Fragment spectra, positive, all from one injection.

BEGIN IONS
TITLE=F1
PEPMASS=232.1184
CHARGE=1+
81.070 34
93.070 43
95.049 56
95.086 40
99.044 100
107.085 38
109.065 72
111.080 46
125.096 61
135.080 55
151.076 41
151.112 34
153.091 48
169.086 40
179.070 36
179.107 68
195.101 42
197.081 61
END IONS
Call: Likely formula C10H14O5 ([M+NH4]+, ion C10H18NO5+). A better scan would help confirm this. Estimated probability 0.92. RT 73 s.
Peaks: 197.081 = C10H13O4+ (loss of H2O + NH3); 179.070 = C10H11O3+ (loss of 2 H2O + NH3); 169.086 = C9H13O3+ (loss of CH5NO2); 151.076 = C9H11O2+ (loss of CH7NO3); 111.080 = C7H11O+; 109.065 = C7H9O+; 107.085 = C8H11+; 99.044 = C5H7O2+; 95.086 = C7H11+; 95.049 = C6H7O+; 93.070 = C7H9+; 81.070 = C6H9+

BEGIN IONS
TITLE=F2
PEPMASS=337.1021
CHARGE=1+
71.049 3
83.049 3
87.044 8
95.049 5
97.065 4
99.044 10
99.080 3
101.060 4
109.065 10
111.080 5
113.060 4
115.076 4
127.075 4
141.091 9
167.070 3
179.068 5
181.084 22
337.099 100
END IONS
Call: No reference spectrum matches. No formula scored well. By mass alone: 87.044 C4H7O2+. RT 64 s.

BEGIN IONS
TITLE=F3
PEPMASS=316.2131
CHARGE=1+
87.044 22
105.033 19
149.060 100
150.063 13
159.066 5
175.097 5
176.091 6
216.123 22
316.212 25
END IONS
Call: Likely formula C16H29NO5 ([M+H]+, ion C16H30NO5+). A better scan would help confirm this. Estimated probability 0.79. RT 70 s.
Peaks: 316.212 = C16H30NO5+ (precursor); 216.123 = C10H18NO4+; 176.091 = C7H14NO4+; 175.097 = C8H15O4+; 159.066 = C7H11O4+; 149.060 = C9H9O2+; 105.033 = C7H5O+; 87.044 = C4H7O2+
Structure candidates for C16H29NO5 [M+H]+, most likely first: COC(=O)CCC(=O)OCCN1C(C)(C)CC(O)CC1(C)C 35%; C=C(CC(=O)OC)OOCCN1C(C)(C)CC(O)CC1(C)C 4%; other 61%

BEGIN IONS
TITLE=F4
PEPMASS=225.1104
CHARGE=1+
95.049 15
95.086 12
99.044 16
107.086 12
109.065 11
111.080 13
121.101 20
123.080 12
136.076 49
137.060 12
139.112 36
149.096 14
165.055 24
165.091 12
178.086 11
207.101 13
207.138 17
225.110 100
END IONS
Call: Likely formula C12H16O4 ([M+H]+, ion C12H17O4+). A better scan would help confirm this. Estimated probability 0.71. RT 67 s.
Peaks: 225.110 = C12H17O4+ (precursor); 207.101 = C12H15O3+ (loss of H2O); 165.091 = C10H13O2+ (loss of C2H4O2); 165.055 = C9H9O3+ (loss of C3H8O); 139.112 = C9H15O+ (loss of C3H2O3); 137.060 = C8H9O2+ (loss of C4H8O2); 111.080 = C7H11O+; 109.065 = C7H9O+; 107.086 = C8H11+; 99.044 = C5H7O2+; 95.086 = C7H11+; 95.049 = C6H7O+

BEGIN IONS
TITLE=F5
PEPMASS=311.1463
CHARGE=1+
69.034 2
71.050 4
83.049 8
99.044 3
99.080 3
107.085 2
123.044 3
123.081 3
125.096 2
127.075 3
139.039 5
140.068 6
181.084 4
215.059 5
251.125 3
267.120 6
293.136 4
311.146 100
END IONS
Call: Ion formula probably C14H24NaO6+. This ion alone may not settle the call. Estimated probability 0.68. RT 65 s.
Peaks: 311.146 = C14H24NaO6+ (precursor); 293.136 = C14H22NaO5+ (loss of H2O); 267.120 = C12H20NaO5+ (loss of C2H4O); 251.125 = C12H20NaO4+ (loss of C2H4O2); 181.084 = C8H14NaO3+; 139.039 = C7H7O3+; 127.075 = C7H11O2+; 123.044 = C7H7O2+; 107.085 = C8H11+; 99.080 = C6H11O+; 99.044 = C5H7O2+; 83.049 = C5H7O+; 71.050 = C4H7O+; 69.034 = C4H5O+

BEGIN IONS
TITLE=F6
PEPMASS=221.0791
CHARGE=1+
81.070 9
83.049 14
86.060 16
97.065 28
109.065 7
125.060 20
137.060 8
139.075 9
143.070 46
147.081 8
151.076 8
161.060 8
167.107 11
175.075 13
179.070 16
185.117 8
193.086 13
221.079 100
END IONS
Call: Ion formula probably C10H14NaO4+. Estimated probability 0.61. RT 73 s.
Peaks: 221.079 = C10H14NaO4+ (precursor); 179.070 = C10H11O3+ (loss of H3NaO); 161.060 = C10H9O2+ (loss of H5NaO2); 151.076 = C9H11O2+ (loss of CH3NaO2); 147.081 = C10H11O+ (loss of H3NaO3); 143.070 = C7H11O3+ (loss of C3H3NaO); 139.075 = C8H11O2+ (loss of C2H3NaO2); 137.060 = C8H9O2+ (loss of C2H5NaO2); 125.060 = C7H9O2+ (loss of C3H5NaO2); 109.065 = C7H9O+; 97.065 = C6H9O+; 83.049 = C5H7O+; 81.070 = C6H9+
Structure candidates for C10H14O4 [M+Na]+, most likely first: 3,4-diacetylhexane-2,5-dione, CC(=O)C(C(C)=O)C(C(C)=O)C(C)=O 10%; other 90%

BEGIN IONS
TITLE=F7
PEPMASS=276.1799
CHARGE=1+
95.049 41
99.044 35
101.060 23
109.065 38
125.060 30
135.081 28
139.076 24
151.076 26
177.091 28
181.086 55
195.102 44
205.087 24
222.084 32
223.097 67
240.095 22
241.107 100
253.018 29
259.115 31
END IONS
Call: Ion formula probably C13H26NO5+. This ion alone may not settle the call. Estimated probability 0.84. RT 71 s.
Peaks: 195.102 = C11H15O3+ (loss of C2H11NO2); 181.086 = C10H13O3+ (loss of C3H13NO2); 177.091 = C11H13O2+ (loss of C2H13NO3); 151.076 = C9H11O2+; 139.076 = C8H11O2+; 125.060 = C7H9O2+; 109.065 = C7H9O+; 101.060 = C5H9O2+; 99.044 = C5H7O2+; 95.049 = C6H7O+

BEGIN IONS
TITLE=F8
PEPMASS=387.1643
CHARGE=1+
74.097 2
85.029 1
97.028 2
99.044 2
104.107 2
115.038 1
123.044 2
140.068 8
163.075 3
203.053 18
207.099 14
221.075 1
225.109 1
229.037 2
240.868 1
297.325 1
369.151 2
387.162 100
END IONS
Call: Likely formula C16H28O9 ([M+Na]+, ion C16H28NaO9+). Estimated probability 0.89. RT 76 s.
Peaks: 387.162 = C16H28NaO9+ (precursor); 369.151 = C16H26NaO8+ (loss of H2O); 225.109 = C10H18NaO4+; 207.099 = C10H16NaO3+; 203.053 = C6H12NaO6+; 163.075 = C10H11O2+; 123.044 = C7H7O2+; 115.038 = C5H7O3+; 99.044 = C5H7O2+; 97.028 = C5H5O2+; 85.029 = C4H5O2+

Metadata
Organism: Homo sapiens
Mass spectrometer: Q Exactive
Run details: extract: ethanol-water (9:1); method: C18 reverse phase, positive ESI, Q Exactive; material: oral cavity swab; time: day 3
